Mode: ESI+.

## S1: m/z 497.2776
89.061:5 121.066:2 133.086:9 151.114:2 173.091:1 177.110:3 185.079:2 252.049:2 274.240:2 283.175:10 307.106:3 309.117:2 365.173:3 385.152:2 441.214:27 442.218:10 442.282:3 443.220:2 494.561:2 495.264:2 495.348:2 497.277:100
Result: The ion is C28H43NaO4P+. This ion alone may not settle the call. tR 484 s.

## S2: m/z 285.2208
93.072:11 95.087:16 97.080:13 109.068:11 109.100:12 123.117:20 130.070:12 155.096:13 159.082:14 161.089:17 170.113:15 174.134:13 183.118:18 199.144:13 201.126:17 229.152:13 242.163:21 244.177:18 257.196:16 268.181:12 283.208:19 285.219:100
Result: Ion formula probably C20H29O+. tR 467 s.

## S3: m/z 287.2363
95.086:31[C7H11+] 107.085:24[C8H11+] 119.085:28[C9H11+] 121.101:32[C9H13+] 123.118:21[C9H15+] 131.086:19[C10H11+] 133.100:26[C10H13+] 135.117:25[C10H15+] 143.085:39[C11H11+] 147.116:27[C11H15+] 157.102:25[C12H13+] 159.118:27[C12H15+] 160.124:20 161.130:18 171.116:34[C13H15+] 185.134:20[C14H17+] 187.148:19[C14H19+] 213.162:53[C16H21+ loss of C4H10O] 227.179:19[C17H23+ loss of C3H8O] 269.224:31[C20H29+ loss of H2O] 285.219:62 287.238:100[precursor]
Result: The ion is C20H31O+. (p = 1.00). tR 485 s.

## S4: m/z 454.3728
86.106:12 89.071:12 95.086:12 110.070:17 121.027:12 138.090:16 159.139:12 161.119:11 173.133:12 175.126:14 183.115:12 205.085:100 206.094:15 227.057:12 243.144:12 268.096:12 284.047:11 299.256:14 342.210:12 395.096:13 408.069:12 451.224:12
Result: By mass alone: 95.086 C7H11+, 89.071 C3H9N2O+. tR 422 s.

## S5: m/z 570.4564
89.060:48[C4H9O2+] 133.085:100[C6H13O3+] 134.093:21 155.946:13 177.111:38[C8H17O4+] 221.137:28[C10H21O5+] 239.146:15[C17H19O+] 283.176:23[C12H27O7+] 283.259:20 284.265:12 291.237:19 293.215:14 327.197:16 327.225:17 328.209:14 371.225:88[C16H35O9+] 372.233:24 373.238:16 508.019:13 515.010:13 540.008:13 570.456:14[precursor]
Result: Likely formula C29H60O9 ([M+NH4]+, ion C29H64NO9+). A better scan would help confirm this. (p = 0.83). tR 458 s.
Possible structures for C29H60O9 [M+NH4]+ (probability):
  CCCCCCCCCCCC(C)OCCOCCOCCOCCOCCOCCOCCOCCO: 0.22
  CCCCCCCCCCCCCOCCOCCOCCOCCOCCOCCOCCOCCO: 0.15
  none of these: 0.63

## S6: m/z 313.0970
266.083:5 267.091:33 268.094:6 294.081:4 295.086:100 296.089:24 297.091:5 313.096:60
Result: Mass differences fit H2O to 295.086, CH2O2 to 267.091. Ranked ion formulas (unconfirmed): C17H14FN2O3+ (score 0.75, explains 65%). Top candidate: [M+H]+ of C17H13FN2O3. If C17H14FN2O3+: fragment formulas: 295.086 C17H12FN2O2+, 267.091 C16H12FN2O+, 266.083 C16H12NO3+. tR 403 s.

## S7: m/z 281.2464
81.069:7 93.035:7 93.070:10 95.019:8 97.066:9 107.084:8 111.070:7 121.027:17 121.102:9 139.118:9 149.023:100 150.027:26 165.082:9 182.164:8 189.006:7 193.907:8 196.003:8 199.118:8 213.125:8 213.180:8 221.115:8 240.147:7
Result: Ion formula probably C18H33O2+. A better scan would help confirm this. Much of the strong signal is not assigned to this ion. tR 446 s.

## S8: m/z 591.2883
86.097:6 95.083:7 98.983:7 99.046:10[C5H7O2+] 109.097:6 139.033:6 175.982:6 176.997:8 195.002:100[C3H9NaO6P+] 196.007:8 209.188:6 251.112:9[C10H19O7+] 299.259:9[C18H35O3+] 338.139:6 353.269:7 355.283:6 397.293:35 398.297:15 419.277:20 420.281:10 437.292:8 591.289:14[precursor]
Result: Ion formula probably C26H49NaO11P+. tR 390 s.

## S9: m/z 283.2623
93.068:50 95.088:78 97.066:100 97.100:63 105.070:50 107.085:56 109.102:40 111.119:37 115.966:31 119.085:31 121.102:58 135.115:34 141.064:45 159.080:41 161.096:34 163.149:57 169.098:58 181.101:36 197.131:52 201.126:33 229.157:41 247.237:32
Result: The ion is C18H35O2+. Much of the strong signal is not assigned to this ion. tR 482 s.

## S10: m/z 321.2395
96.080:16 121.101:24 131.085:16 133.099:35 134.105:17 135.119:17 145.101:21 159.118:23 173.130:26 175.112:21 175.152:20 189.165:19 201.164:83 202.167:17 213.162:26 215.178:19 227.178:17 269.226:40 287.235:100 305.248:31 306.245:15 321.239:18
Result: Ion formula probably C20H33O3+. tR 445 s.

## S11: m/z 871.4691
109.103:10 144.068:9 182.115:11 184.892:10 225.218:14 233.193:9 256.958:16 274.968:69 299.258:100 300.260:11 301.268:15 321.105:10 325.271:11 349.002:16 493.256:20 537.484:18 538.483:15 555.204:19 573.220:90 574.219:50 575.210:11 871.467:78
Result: Not annotated. tR 503 s.

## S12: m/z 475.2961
251.047:100 252.050:12 307.109:76[C16H20O4P+] 308.112:14 363.171:73[C20H28O4P+] 364.174:17 419.232:6[C24H36O4P+ loss of C4H8]
Result: Tentatively bis(2,4-ditert-butylphenyl) hydrogen phosphate, CC(C)(C)c1ccc(OP(=O)(O)Oc2ccc(C(C)(C)C)cc2C(C)(C)C)c(C(C)(C)C)c1 (C28H43O4P, [M+H]+). (p = 0.57). tR 485 s.
Possible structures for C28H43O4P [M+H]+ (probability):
  bis(2,4-ditert-butylphenyl) hydrogen phosphate, CC(C)(C)c1ccc(OP(=O)(O)Oc2ccc(C(C)(C)C)cc2C(C)(C)C)c(C(C)(C)C)c1: 0.57
  none of these: 0.43

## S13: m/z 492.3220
175.017:3 251.047:42 252.049:5 253.052:3 307.108:66[C16H20O4P+] 308.112:12 309.113:4 363.171:100[C20H28O4P+] 364.173:23 365.180:4 419.232:25[C24H36O4P+ loss of C4H11N] 420.235:9 475.295:6[C28H44O4P+ loss of NH3] 476.297:6[C27H43NO4P+ loss of CH4]
Result: Tentatively bis(2,4-ditert-butylphenyl) hydrogen phosphate, CC(C)(C)c1ccc(OP(=O)(O)Oc2ccc(C(C)(C)C)cc2C(C)(C)C)c(C(C)(C)C)c1 (C28H43O4P, [M+NH4]+). (p = 0.62). tR 487 s.
Possible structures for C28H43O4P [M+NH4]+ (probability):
  bis(2,4-ditert-butylphenyl) hydrogen phosphate, CC(C)(C)c1ccc(OP(=O)(O)Oc2ccc(C(C)(C)C)cc2C(C)(C)C)c(C(C)(C)C)c1: 0.62
  bis(2,6-ditert-butylphenyl) hydrogen phosphate, CC(C)(C)c1cccc(C(C)(C)C)c1OP(=O)(O)Oc1c(C(C)(C)C)cccc1C(C)(C)C: 0.04
  bis(3,5-ditert-butylphenyl) hydrogen phosphate, CC(C)(C)c1cc(OP(=O)(O)Oc2cc(C(C)(C)C)cc(C(C)(C)C)c2)cc(C(C)(C)C)c1: 0.03
  none of these: 0.31

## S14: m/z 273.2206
97.066:41[C6H9O+] 105.070:12[C8H9+] 107.083:19 109.101:11[C8H13+] 111.080:21[C7H11O+] 121.100:13[C9H13+] 123.079:13 124.085:12 135.080:17[C9H11O+] 135.118:11[C10H15+] 137.095:11[C9H13O+] 145.103:16[C11H13+] 147.116:21[C11H15+] 149.097:11[C10H13O+] 159.119:25[C12H15+] 163.112:30[C11H15O+] 171.119:13 188.119:11 189.162:24[C14H21+ loss of C5H8O] 201.164:33[C15H21+ loss of C4H8O] 258.193:18 273.220:100[precursor]
Result: Ion formula probably C19H29O+. (p = 0.87). tR 496 s.

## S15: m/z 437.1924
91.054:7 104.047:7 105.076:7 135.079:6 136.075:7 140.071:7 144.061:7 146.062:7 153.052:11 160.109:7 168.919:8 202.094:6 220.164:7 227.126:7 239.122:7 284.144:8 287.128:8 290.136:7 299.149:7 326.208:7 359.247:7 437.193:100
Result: Ion formula probably C24H30NaO6+. This ion alone may not settle the call. tR 385 s.

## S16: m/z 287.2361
107.089:15 119.088:26 121.104:23 131.087:40[C10H11+] 133.101:17[C10H13+] 137.096:15[C9H13O+] 143.085:22[C11H11+] 147.117:21[C11H15+] 151.111:19[C10H15O+] 157.099:15 158.105:15 159.079:23[C11H11O+] 161.095:26[C11H13O+] 173.134:34[C13H17+] 185.131:16[C14H17+] 187.114:19 189.163:20[C14H21+ loss of C6H10O] 203.142:18[C14H19O+ loss of C6H12] 213.160:18 269.226:21[C20H29+ loss of H2O] 285.220:47 287.235:100[precursor]
Result: The ion is C20H31O+. (p = 1.00). tR 489 s.

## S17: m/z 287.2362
93.069:20[C7H9+] 107.085:15[C8H11+] 109.100:12[C8H13+] 115.054:16[C9H7+] 119.087:13[C9H11+] 121.065:12[C8H9O+] 135.083:13 145.101:14[C11H13+] 147.116:12[C11H15+] 157.106:13 161.093:13 171.121:18 173.134:18[C13H17+] 175.148:19[C13H19+] 185.133:12[C14H17+] 189.125:12[C13H17O+ loss of C7H14] 199.147:13[C15H19+ loss of C5H12O] 203.145:13[C14H19O+ loss of C6H12] 213.163:18[C16H21+ loss of C4H10O] 217.157:12[C15H21O+ loss of C5H10] 285.219:37 287.235:100[precursor]
Result: Ion formula probably C20H31O+. (p = 0.88). tR 493 s.

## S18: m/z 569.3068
95.086:7[C7H11+] 99.043:10[C5H7O2+] 109.100:4 111.114:3 116.071:5 123.116:7[C9H15+] 137.130:4 151.147:3 155.009:4[C3H8O5P+] 173.085:3 207.207:3 299.257:7[C18H35O3+] 346.959:3 353.268:12[C21H37O4+] 357.143:4 397.294:100[C23H41O5+] 398.297:21 399.296:5
Result: Ion formula probably C26H50O11P+. tR 391 s.

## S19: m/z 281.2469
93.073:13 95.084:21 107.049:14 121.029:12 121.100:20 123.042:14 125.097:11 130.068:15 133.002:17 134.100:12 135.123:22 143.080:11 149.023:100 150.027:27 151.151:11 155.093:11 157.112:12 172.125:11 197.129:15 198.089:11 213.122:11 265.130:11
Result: Ion formula probably C18H33O2+. A better scan would help confirm this. Much of the strong signal is not assigned to this ion. tR 471 s.

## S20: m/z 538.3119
81.069:4 82.073:3 83.084:3 95.082:8 97.101:5[C7H13+] 99.044:14[C5H7O2+] 109.101:7[C8H13+] 123.115:5[C9H15+] 137.133:4[C10H17+] 155.007:8 173.082:4[C8H13O4+] 225.220:9[C15H29O+] 253.049:3 253.318:4 268.263:16[C17H34NO+] 299.256:4[C18H35O3+] 313.267:4 330.205:5[C13H33NO6P+] 353.268:12[C21H37O4+] 397.293:100[C23H41O5+] 398.296:27 399.299:7
Result: Tentatively the lipid PE 20:1;O (C25H48NO9P, [M+H]+). (p = 0.52). tR 384 s.

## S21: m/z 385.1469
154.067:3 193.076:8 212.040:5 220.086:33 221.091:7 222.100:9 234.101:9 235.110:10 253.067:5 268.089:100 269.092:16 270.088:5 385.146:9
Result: Unknown. tR 405 s.

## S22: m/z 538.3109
81.067:6 83.068:7 95.087:6[C7H11+] 99.044:17[C5H7O2+] 100.051:9 102.058:7 117.060:7 155.012:8 173.082:8[C8H13O4+] 187.104:6 211.142:7 226.217:7[C14H28NO+] 251.162:6[C15H23O3+] 257.840:6 268.260:12[C17H34NO+] 280.143:6 293.174:7[C17H25O4+] 295.076:9 299.258:10[C18H35O3+] 353.268:14[C21H37O4+] 397.293:100[C23H41O5+] 398.298:40
Result: Tentatively the lipid PE 20:1;O (C25H48NO9P, [M+H]+). (p = 0.52). tR 380 s.

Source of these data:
Source given for the study: environmental samples
Instrument: maXis
Preparation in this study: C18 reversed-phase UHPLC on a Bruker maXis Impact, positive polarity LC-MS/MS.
Material: bacterial isolate
Setting: cave
Dataset: Cave Bacteria Metabolic Profiling
Tags: Cave Bacteria
